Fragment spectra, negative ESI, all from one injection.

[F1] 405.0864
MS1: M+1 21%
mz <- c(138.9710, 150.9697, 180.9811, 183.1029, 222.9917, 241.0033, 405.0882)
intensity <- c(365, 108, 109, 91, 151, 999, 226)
C16H21O10S-; most likely C16H22O10S as [M-H]-. No structure assigned. Elutes at 233 s. CE 30.

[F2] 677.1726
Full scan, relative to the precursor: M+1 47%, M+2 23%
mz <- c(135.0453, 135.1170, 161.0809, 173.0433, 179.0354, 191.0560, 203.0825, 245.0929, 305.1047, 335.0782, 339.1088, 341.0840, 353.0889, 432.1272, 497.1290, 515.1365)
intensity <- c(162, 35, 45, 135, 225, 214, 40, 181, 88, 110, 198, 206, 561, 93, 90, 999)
C31H33O17-; most likely C31H34O17 as [M-H]-. No structure assigned. Elutes at 224 s. CE 30.

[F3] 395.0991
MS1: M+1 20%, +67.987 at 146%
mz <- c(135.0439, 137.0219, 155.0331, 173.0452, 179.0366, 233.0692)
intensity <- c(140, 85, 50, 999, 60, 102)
label <- c(NA, NA, NA, "C7H9O5-", NA, NA)
Ion formula C18H19O10-; adduct and structure open. A better scan would help confirm this. Elutes at 233 s. CE 30.
Chance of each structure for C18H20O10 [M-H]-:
CC(=O)OC1C(O)CC(O)(C(=O)O)CC1OC(=O)C=Cc1ccc(O)c(O)c1 23%
CC(=O)OC1CC(O)(C(=O)O)CC(OC(=O)C=Cc2ccc(O)c(O)c2)C1O 3%
something else 74%

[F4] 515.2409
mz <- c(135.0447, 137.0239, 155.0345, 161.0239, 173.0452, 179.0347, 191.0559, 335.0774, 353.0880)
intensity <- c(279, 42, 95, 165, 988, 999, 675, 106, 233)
Candidate ion formulas, none certain: C27H35N2O8- (94% of fragment height). The first would be C27H36N2O8 as [M-H]-. Under C27H35N2O8-: fragments: 335.0774 C16H15O8-, 191.0559 C7H11O6-, 179.0347 C9H7O4-, 173.0452 C7H9O5-, 161.0239 C9H5O3-, 155.0345 C7H7O4-, 137.0239 C7H5O3-, 135.0447 C8H7O2-. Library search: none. The spectrum may be mixed. Elutes at 226 s. CE 30.

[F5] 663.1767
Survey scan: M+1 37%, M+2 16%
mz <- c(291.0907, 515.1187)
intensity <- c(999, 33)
Ion formula probably C34H31O14-. This ion alone may not settle the call. Elutes at 231 s. CE 30.

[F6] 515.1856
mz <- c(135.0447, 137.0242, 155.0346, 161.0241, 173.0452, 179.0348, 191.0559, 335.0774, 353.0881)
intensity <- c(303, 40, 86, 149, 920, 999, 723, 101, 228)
Candidate ion formulas, none certain: C26H31N2O7S- (100% of fragment height). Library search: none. The spectrum may be mixed. Elutes at 227 s. CE 30.

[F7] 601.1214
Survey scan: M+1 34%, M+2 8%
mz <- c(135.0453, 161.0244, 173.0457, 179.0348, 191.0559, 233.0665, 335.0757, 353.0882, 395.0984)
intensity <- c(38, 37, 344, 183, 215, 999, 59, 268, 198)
label <- c(NA, NA, "C7H9O5-", "C9H7O4-", "C7H11O6-", "C9H13O7-", "C16H15O8-", "C16H17O9-", "C18H19O10-")
[M-H]- of C28H26O15; a weak lead is O=C(O)CC(=O)OC1C(O)CC(OC(=O)C=Cc2ccc(O)c(O)c2)(C(=O)O)CC1OC(=O)C=Cc1ccc(O)c(O)c1 or something close to it. Class: Carboxylic acids and derivatives. Elutes at 231 s. CE 30.
Chance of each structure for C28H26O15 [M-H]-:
O=C(O)CC(=O)OC1C(OC(=O)C=Cc2ccc(O)c(O)c2)CC(O)(C(=O)O)CC1OC(=O)C=Cc1ccc(O)c(O)c1 19%
O=C(O)CC(=O)OC1CC(O)(C(=O)O)CC(OC(=O)C=Cc2ccc(O)c(O)c2)C1OC(=O)C=Cc1ccc(O)c(O)c1 10%
O=C(O)CC(=O)OC1CC(OC(=O)C=Cc2ccc(O)c(O)c2)(C(=O)O)CC(OC(=O)C=Cc2ccc(O)c(O)c2)C1O 10%
O=C(O)CC(=O)OC1C(O)CC(OC(=O)C=Cc2ccc(O)c(O)c2)(C(=O)O)CC1OC(=O)C=Cc1ccc(O)c(O)c1 7%
COC(=O)C(=O)OC1(C(=O)O)CC(OC(=O)C=Cc2ccc(O)c(O)c2)C(O)C(OC(=O)C=Cc2ccc(O)c(O)c2)C1 6%
something else 48%

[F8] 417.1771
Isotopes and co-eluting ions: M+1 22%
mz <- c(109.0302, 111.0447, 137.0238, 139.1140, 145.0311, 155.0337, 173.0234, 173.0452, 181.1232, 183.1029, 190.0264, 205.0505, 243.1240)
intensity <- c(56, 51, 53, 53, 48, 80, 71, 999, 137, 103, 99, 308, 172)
label <- c("C6H5O2-", "C6H7O2-", "C7H5O3-", NA, NA, "C7H7O4-", NA, "C7H9O5-", "C11H17O2-", "C10H15O3-", NA, "C11H9O4-", "C12H19O5-")
Ion formula probably C19H29O10-. Elutes at 236 s. CE 30.

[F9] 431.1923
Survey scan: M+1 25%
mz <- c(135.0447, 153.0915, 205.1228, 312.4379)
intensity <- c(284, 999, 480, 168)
label <- c("C8H7O2-", "C9H13O2-", "C13H17O2-", NA)
Ion formula probably C20H31O10-. Elutes at 223 s. CE 30.

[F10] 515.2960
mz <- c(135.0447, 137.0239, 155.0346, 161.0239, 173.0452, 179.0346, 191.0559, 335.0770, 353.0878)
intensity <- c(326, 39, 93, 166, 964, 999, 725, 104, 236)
Reads as multiply charged ion. This ion alone may not settle the call. The spectrum may be mixed. Elutes at 226 s. CE 30.

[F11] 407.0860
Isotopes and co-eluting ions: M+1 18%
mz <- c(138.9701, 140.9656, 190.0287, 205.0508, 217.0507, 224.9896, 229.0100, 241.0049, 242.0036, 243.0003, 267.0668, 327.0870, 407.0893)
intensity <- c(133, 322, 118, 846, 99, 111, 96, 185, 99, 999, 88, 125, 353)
Ion formula probably C16H21O10S-. The selected precursor is its M+2 isotope peak. Elutes at 234 s. CE 30.

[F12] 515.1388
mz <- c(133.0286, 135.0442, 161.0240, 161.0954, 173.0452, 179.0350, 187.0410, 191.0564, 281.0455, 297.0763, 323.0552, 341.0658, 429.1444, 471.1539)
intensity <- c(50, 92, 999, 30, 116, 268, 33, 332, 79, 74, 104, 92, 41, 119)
label <- c("C8H5O2-", "C8H7O2-", "C9H5O3-", NA, "C7H9O5-", "C9H7O4-", NA, "C7H11O6-", "C16H9O5-", NA, NA, NA, NA, NA)
C22H27O14-; most likely C22H28O14 as [M-H]-. No structure assigned. A better scan would help confirm this. The spectrum may be mixed. Elutes at 220 s. CE 30.

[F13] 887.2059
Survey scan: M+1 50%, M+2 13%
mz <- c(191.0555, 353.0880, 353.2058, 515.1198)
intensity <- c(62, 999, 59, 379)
label <- c("C7H11O6-", "C16H17O9-", NA, "C25H23O12-")
Ion formula probably C44H39O20-. Elutes at 232 s. CE 30.

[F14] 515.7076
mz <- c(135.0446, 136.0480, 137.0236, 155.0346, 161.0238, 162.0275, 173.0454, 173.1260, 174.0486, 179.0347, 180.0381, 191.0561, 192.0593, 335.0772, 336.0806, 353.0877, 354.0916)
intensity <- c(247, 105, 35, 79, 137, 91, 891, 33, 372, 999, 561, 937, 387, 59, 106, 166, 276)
Reads as multiply charged ion. This ion alone may not settle the call. The spectrum may be mixed. Elutes at 228 s. CE 30.

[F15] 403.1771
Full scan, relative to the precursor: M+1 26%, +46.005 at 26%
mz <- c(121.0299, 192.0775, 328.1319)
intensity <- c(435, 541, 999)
label <- c("C7H5O2-", NA, "C19H20O5-•")
[M+CH3COO]- of C20H24O5; a weak lead is 3,4-Divanillyltetrahydrofuran, COc1cc(CC2COCC2Cc2ccc(O)c(OC)c2)ccc1O or something close to it. Elutes at 240 s. CE 30.
Chance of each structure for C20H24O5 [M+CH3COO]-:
3,4-Divanillyltetrahydrofuran, COc1cc(CC2COCC2Cc2ccc(O)c(OC)c2)ccc1O 40%
COc1cc(CC2(Cc3ccc(O)c(OC)c3)CCCO2)ccc1O 11%
COc1cc(CC2(Cc3ccc(O)c(OC)c3)CCOC2)ccc1O 3%
something else 46%

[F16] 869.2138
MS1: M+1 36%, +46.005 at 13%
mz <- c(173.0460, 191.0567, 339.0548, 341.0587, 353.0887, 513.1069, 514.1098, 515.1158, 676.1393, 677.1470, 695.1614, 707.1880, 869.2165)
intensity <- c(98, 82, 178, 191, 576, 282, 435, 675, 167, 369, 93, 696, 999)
label <- c("C7H9O5-", "C7H11O6-", "C11H15O12-", NA, "C16H17O9-", "C18H25O17-", "C25H22O12-•", "C25H23O12-", "C34H28O15-•", "C34H29O15-", "C34H31O16-", NA, "C41H41O21- precursor")
C41H41O21-; most likely C41H42O21 as [M-H]-. No structure assigned. Elutes at 224 s. CE 30.

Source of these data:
Species: Ipomoea batatas
Instrument: Shimadzu LCMS-9030
Preparation in this study: Leaves ground in liquid nitrogen, extracted with 80% ice-cold methanol, sonicated, centrifuged, filtered (0.22 µm). Reversed-phase C18 UHPLC, Shimadzu LCMS-9030 qTOF, negative mode.
Run details: material: leaves; method: reversed-phase C18, negative mode, Shimadzu LCMS-9030 qTOF; strain: Jane; extract: 80% methanol; number: 4
Dataset: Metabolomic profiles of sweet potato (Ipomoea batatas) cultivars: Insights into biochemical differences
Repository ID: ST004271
